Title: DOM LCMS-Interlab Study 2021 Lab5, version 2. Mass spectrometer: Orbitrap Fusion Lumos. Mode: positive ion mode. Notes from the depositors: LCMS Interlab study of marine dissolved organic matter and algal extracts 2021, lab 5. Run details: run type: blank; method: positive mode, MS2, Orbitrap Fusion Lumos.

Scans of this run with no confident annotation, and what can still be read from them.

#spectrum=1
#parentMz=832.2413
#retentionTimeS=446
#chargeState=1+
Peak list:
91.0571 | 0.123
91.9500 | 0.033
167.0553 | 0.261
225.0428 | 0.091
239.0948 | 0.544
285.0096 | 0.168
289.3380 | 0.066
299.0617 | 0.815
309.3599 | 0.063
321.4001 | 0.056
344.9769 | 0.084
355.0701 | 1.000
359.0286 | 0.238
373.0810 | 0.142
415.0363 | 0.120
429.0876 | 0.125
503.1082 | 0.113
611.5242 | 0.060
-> Likely siloxane background ion. Estimated probability 0.95.

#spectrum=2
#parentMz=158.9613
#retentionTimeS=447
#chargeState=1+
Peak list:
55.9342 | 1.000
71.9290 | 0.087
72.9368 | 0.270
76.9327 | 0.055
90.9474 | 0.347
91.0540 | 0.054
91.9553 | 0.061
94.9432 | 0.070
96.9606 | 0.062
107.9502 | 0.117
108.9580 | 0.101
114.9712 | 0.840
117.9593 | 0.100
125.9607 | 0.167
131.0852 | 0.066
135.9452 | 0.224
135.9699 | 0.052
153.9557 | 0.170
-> Likely inorganic or metal-containing ion. Estimated probability 0.80.

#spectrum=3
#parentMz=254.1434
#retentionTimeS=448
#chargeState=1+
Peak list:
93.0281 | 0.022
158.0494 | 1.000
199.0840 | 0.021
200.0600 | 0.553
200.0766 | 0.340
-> Tentatively Irgarol, CSc1nc(NC2CC2)nc(NC(C)(C)C)n1 (C11H19N5S, [M+H]+). Class: Triazines. This scan alone may not settle the call. Estimated probability 0.61.
Chance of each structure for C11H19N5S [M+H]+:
- Irgarol, CSc1nc(NC2CC2)nc(NC(C)(C)C)n1 0.61
- C=CCNc1nc(NC(C)(C)C)nc(SC)n1 (in silico) 0.03
- other 0.36
